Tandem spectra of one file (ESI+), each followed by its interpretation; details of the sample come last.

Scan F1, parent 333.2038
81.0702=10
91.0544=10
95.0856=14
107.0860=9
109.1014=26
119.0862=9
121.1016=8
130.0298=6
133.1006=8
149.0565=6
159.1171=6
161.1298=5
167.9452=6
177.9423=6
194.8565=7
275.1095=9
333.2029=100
Low-mass fragments fit 119.0862 C9H11+, 109.1014 C8H13+, 107.0860 C8H11+, 95.0856 C7H11+, 91.0544 C7H7+, 81.0702 C6H9+. Commonly read as 91.0544 (benzyl or tropylium), though other structures fit. No formula scored well. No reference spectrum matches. Retention 4.6 min.

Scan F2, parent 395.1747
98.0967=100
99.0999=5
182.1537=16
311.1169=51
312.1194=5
Low-mass fragments fit 98.0967 C6H12N+. No formula scored well. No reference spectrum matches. Retention 4.7 min.

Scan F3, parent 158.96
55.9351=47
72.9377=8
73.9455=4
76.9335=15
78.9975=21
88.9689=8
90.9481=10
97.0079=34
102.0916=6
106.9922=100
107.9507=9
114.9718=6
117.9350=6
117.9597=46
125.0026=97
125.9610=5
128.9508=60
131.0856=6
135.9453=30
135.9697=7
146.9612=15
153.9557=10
Reads as calcium adduct ion (CaC4H2NO2Na+). Confidence 0.69. Retention 4.7 min.

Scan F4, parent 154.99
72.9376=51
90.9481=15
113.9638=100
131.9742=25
Likely inorganic or metal-containing ion. Confidence 0.80. Retention 4.8 min.

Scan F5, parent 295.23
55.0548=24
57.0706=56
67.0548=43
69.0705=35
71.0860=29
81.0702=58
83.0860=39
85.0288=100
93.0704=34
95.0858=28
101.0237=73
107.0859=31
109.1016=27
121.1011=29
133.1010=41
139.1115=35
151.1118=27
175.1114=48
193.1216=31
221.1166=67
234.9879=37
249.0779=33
Low-mass fragments fit 95.0858 C7H11+, 93.0704 C7H9+, 85.0288 C4H5O2+, 83.0860 C6H11+, 81.0702 C6H9+, 71.0860 C5H11+, 69.0705 C5H9+, 67.0548 C5H7+, 55.0548 C4H7+. No formula scored well. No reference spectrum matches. Retention 4.8 min.

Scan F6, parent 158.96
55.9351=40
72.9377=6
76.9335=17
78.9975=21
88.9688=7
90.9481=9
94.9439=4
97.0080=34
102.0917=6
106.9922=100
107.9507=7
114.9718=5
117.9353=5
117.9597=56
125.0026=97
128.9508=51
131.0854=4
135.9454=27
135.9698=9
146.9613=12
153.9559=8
Reads as calcium adduct ion (CaC4H2NO2Na+). Confidence 0.69. Retention 4.9 min.

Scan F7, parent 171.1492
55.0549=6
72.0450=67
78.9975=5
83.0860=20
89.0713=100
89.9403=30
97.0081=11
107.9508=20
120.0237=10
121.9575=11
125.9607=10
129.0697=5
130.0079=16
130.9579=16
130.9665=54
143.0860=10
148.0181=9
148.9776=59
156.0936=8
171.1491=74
Low-mass fragments fit 89.0713 C3H9N2O+, 83.0860 C6H11+, 72.0450 C3H6NO+. No formula scored well. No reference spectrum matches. Retention 4.7 min.

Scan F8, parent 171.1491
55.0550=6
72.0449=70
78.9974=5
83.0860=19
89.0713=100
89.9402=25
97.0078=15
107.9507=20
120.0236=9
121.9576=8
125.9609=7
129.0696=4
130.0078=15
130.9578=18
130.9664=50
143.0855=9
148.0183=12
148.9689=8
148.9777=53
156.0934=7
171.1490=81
Low-mass fragments fit 89.0713 C3H9N2O+, 83.0860 C6H11+, 72.0449 C3H6NO+. No formula scored well. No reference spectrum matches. Retention 4.8 min.

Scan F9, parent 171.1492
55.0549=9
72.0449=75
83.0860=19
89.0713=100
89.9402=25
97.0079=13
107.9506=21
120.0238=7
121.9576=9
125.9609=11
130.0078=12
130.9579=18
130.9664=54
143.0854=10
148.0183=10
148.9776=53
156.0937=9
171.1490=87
Low-mass fragments fit 89.0713 C3H9N2O+, 83.0860 C6H11+, 72.0449 C3H6NO+. No formula scored well. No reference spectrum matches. Retention 4.7 min.

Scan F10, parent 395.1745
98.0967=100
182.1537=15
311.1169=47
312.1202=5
Low-mass fragments fit 98.0967 C6H12N+. No formula scored well. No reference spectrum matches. Retention 4.7 min.

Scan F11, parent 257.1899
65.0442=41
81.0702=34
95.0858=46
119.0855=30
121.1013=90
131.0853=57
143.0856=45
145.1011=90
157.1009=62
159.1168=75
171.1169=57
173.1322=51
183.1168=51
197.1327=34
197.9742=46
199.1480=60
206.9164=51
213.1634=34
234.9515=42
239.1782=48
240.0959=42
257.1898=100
Low-mass fragments fit 173.1322 C13H17+, 171.1169 C13H15+, 159.1168 C12H15+, 157.1009 C12H13+, 143.0856 C11H11+, 131.0853 C10H11+, 119.0855 C9H11+, 95.0858 C7H11+, 81.0702 C6H9+. No formula scored well. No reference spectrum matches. Retention 4.7 min.

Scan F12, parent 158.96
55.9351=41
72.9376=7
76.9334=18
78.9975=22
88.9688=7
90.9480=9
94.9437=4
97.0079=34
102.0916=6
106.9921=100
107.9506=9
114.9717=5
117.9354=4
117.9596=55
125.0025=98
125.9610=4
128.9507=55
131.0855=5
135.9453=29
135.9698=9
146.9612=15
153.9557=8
Reads as calcium adduct ion (CaC4H2NO2Na+). Confidence 0.69. Retention 4.8 min.

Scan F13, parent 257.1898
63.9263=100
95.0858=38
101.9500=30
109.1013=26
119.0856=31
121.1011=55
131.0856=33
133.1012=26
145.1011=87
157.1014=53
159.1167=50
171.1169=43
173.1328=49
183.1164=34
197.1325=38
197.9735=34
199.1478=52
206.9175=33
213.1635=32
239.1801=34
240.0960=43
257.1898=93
Low-mass fragments fit 173.1328 C13H17+, 171.1169 C13H15+, 159.1167 C12H15+, 157.1014 C12H13+, 131.0856 C10H11+, 119.0856 C9H11+, 109.1013 C8H13+, 95.0858 C7H11+. No formula scored well. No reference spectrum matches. Retention 4.8 min.

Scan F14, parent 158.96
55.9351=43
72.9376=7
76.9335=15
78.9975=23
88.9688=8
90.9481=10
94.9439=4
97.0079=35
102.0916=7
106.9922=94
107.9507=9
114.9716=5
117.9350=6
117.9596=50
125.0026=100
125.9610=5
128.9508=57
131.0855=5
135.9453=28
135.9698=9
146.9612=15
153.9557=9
Reads as calcium adduct ion (CaC4H2NO2Na+). Confidence 0.69. Retention 4.7 min.

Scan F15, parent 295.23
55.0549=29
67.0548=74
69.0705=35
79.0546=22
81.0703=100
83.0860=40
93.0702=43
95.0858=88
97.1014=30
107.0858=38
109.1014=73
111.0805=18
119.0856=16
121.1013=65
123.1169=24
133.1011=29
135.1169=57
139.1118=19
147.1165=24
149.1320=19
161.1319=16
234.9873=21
Low-mass fragments fit 95.0858 C7H11+, 93.0702 C7H9+, 83.0860 C6H11+, 81.0703 C6H9+, 79.0546 C6H7+, 69.0705 C5H9+, 67.0548 C5H7+. No formula scored well. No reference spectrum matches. Retention 4.7 min.

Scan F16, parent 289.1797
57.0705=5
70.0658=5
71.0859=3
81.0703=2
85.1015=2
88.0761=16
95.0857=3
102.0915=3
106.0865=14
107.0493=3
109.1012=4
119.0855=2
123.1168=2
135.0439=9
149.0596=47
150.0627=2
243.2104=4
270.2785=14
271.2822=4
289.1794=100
Low-mass fragments fit 119.0855 C9H11+, 109.1012 C8H13+, 107.0493 C7H7O+, 102.0915 C5H12NO+, 95.0857 C7H11+, 88.0761 C4H10NO+, 81.0703 C6H9+, 71.0859 C5H11+, 70.0658 C4H8N+, 57.0705 C4H9+. No formula scored well. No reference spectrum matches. Retention 4.6 min.

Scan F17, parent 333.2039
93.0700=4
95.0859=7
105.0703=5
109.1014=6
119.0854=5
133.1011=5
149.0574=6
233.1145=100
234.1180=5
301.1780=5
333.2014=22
Low-mass fragments fit 109.1014 C8H13+, 95.0859 C7H11+. No formula scored well. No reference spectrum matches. Retention 4.8 min.

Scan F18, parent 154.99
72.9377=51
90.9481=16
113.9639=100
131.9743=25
Likely inorganic or metal-containing ion. Confidence 0.80. Retention 4.7 min.

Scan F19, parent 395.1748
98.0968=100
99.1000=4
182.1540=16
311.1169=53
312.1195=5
Low-mass fragments fit 98.0968 C6H12N+. No formula scored well. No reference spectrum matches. Retention 4.9 min.

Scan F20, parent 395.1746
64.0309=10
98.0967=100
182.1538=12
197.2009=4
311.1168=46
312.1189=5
Low-mass fragments fit 98.0967 C6H12N+. No formula scored well. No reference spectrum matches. Retention 4.8 min.

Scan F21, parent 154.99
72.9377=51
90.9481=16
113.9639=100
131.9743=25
Likely inorganic or metal-containing ion. Confidence 0.80. Retention 4.8 min.

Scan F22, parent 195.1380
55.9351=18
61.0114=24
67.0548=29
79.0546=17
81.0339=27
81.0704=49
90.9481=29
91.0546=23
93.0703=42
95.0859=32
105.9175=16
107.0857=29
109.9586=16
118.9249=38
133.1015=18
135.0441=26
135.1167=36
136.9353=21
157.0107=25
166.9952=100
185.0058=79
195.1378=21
Low-mass fragments fit 107.0857 C8H11+, 95.0859 C7H11+, 93.0703 C7H9+, 91.0546 C7H7+, 81.0704 C6H9+, 81.0339 C5H5O+, 79.0546 C6H7+, 67.0548 C5H7+. Commonly read as 91.0546 (benzyl or tropylium), though other structures fit. No formula scored well. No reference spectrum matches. Retention 4.7 min.

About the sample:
Organism or sample type: Euphorbiaceae
Instrument: Q-Exactive Plus
Preparation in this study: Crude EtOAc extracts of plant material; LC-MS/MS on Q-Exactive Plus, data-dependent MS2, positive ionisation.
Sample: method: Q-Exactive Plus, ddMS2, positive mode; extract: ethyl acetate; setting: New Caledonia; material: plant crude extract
Project: New Caledonian Euphorbiaceae part2
Accession: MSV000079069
